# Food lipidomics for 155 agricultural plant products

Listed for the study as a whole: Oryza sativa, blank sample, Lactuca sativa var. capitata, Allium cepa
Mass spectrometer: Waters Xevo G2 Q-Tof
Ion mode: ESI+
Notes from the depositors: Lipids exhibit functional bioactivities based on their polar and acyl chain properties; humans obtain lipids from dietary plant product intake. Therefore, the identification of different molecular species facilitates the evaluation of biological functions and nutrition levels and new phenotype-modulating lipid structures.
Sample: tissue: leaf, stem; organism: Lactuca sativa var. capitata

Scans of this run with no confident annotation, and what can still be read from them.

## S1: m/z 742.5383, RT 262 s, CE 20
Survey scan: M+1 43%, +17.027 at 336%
m/z = 109.0975 rel = 1.5 | m/z = 109.1069 rel = 1.9 | m/z = 111.1170 rel = 1.1 |
m/z = 117.0689 rel = 1.1 | m/z = 119.0825 rel = 2.3 | m/z = 121.0990 rel = 3.8 |
m/z = 123.1141 rel = 4.0 | m/z = 133.0956 rel = 3.4 | m/z = 139.1495 rel = 2.5 |
m/z = 163.1378 rel = 4.2 | m/z = 180.1427 rel = 1.0 | m/z = 184.0755 rel = 9.5 ann = C12H10NO+ |
m/z = 189.1644 rel = 1.9 | m/z = 331.2577 rel = 1.3 | m/z = 335.2661 rel = 1.7 |
m/z = 337.2726 rel = 1.6 | m/z = 341.2949 rel = 2.7 | m/z = 425.4535 rel = 1.4 |
m/z = 601.5201 rel = 100.0 ann = C39H69O4+ | m/z = 601.6636 rel = 1.3 | m/z = 602.4656 rel = 2.7 |
m/z = 602.5234 rel = 51.0 | m/z = 603.5299 rel = 4.6 | m/z = 742.5482 rel = 3.6
Result: Ion formula probably C41H77NO8P+. This scan alone may not settle the call.

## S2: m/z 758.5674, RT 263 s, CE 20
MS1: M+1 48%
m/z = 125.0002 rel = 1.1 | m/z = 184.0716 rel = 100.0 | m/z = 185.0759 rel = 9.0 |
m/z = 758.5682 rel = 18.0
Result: The ion is C42H81NO8P+. This scan alone may not settle the call.

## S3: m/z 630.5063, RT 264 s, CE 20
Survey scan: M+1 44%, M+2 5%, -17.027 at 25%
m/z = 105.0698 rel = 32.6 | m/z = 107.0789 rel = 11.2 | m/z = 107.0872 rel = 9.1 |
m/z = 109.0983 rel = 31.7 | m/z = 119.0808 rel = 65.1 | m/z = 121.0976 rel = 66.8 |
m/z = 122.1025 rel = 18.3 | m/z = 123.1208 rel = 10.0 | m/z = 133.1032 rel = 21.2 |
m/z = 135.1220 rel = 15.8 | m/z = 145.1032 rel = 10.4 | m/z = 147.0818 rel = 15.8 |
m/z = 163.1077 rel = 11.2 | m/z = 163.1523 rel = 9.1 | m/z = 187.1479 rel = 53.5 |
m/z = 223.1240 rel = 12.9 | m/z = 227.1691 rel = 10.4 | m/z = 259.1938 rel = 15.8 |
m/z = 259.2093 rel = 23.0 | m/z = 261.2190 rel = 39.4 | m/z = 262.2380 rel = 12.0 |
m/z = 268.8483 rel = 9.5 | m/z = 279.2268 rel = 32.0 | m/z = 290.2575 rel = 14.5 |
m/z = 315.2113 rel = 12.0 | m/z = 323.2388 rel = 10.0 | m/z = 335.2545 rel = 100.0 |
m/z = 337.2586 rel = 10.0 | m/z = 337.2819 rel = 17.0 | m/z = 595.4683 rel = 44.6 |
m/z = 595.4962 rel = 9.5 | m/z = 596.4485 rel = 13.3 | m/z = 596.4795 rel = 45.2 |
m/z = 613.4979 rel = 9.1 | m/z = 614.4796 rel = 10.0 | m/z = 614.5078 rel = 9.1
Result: The ion is C39H68NO5+. This scan alone may not settle the call. Much of the strong signal is not assigned to this ion.

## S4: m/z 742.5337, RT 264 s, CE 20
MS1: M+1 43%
m/z = 105.0658 rel = 1.7 | m/z = 109.1001 rel = 3.3 | m/z = 111.1171 rel = 4.2 ann = C8H15+ |
m/z = 113.1381 rel = 2.0 | m/z = 117.0696 rel = 1.7 | m/z = 119.0872 rel = 2.2 |
m/z = 121.0989 rel = 8.5 | m/z = 123.1135 rel = 1.5 | m/z = 123.1222 rel = 6.8 |
m/z = 131.0898 rel = 3.1 | m/z = 134.1050 rel = 2.2 | m/z = 135.1136 rel = 3.2 |
m/z = 179.1784 rel = 2.0 | m/z = 184.0722 rel = 25.6 ann = C9H12O4+• | m/z = 184.0814 rel = 15.9 |
m/z = 187.1395 rel = 1.5 | m/z = 187.1536 rel = 2.6 | m/z = 215.1769 rel = 1.7 |
m/z = 261.2220 rel = 2.7 | m/z = 304.2693 rel = 1.7 | m/z = 306.2771 rel = 1.8 |
m/z = 317.2513 rel = 3.8 | m/z = 337.2517 rel = 7.6 | m/z = 565.4943 rel = 1.5 |
m/z = 573.5031 rel = 1.9 | m/z = 599.3950 rel = 1.8 | m/z = 601.5193 rel = 100.0 ann = C39H69O4+ |
m/z = 601.6255 rel = 5.6 | m/z = 602.4510 rel = 1.6 | m/z = 602.4703 rel = 1.6 |
m/z = 602.5211 rel = 38.9 | m/z = 602.5560 rel = 14.8 | m/z = 602.6768 rel = 2.1 |
m/z = 603.5040 rel = 2.0 | m/z = 603.5377 rel = 5.3 ann = C39H71O4+ | m/z = 605.5615 rel = 1.7
Result: Ion formula probably C41H77NO8P+. Likely class: Glycerophospholipids.

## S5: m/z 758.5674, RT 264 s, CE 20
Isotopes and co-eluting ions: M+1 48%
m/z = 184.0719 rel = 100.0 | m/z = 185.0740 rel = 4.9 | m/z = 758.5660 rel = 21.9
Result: The ion is C42H81NO8P+. This scan alone may not settle the call.

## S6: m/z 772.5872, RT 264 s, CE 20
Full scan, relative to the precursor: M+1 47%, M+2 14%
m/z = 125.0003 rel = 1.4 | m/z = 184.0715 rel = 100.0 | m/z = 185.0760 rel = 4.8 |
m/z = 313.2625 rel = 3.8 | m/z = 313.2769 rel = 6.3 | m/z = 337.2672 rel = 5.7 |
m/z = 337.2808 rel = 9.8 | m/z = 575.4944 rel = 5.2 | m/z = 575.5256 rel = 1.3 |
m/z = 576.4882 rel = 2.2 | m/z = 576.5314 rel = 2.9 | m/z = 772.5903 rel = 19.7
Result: The ion is C43H83NO8P+. This scan alone may not settle the call.

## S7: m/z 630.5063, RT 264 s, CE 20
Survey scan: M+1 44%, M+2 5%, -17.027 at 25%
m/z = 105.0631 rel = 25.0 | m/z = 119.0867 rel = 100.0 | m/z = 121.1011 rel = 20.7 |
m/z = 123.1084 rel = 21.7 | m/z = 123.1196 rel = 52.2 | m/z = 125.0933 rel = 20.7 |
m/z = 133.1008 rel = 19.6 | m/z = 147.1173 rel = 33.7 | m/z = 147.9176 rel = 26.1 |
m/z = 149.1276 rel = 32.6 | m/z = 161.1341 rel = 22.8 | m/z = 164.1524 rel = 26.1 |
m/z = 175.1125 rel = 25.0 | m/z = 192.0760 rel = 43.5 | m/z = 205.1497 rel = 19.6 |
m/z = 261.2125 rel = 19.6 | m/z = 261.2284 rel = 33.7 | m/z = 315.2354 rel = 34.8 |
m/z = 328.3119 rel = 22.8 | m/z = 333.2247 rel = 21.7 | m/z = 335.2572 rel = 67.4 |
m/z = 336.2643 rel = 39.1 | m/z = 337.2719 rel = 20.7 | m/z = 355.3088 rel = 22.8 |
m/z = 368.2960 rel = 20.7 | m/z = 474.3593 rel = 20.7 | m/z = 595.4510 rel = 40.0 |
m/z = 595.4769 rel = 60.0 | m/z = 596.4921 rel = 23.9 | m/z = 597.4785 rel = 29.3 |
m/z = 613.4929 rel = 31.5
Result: The ion is C39H68NO5+. This scan alone may not settle the call.

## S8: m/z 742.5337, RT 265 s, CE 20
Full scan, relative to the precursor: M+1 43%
m/z = 107.0877 rel = 3.3 | m/z = 109.1003 rel = 3.8 | m/z = 112.1182 rel = 5.8 |
m/z = 119.0839 rel = 5.9 | m/z = 121.1010 rel = 3.3 | m/z = 122.1007 rel = 3.8 |
m/z = 131.0854 rel = 2.8 | m/z = 133.0967 rel = 3.4 | m/z = 133.1031 rel = 3.1 |
m/z = 135.1145 rel = 3.1 | m/z = 184.0690 rel = 47.2 | m/z = 185.0754 rel = 11.2 |
m/z = 341.3173 rel = 4.6 | m/z = 462.3049 rel = 4.3 | m/z = 508.7927 rel = 5.8 |
m/z = 535.1677 rel = 2.7 | m/z = 599.4822 rel = 3.7 | m/z = 600.5383 rel = 2.8 |
m/z = 601.4743 rel = 18.1 ann = C38H66O3P+ | m/z = 601.5190 rel = 100.0 ann = C39H69O4+ | m/z = 602.5026 rel = 34.8 |
m/z = 602.5497 rel = 14.2 ann = C39H72NO3+ | m/z = 603.5105 rel = 8.3 ann = C35H72O5P+ | m/z = 630.5460 rel = 3.1 |
m/z = 742.5283 rel = 3.0
Result: Ion formula probably C41H77NO8P+. Likely class: Glycerophospholipids.
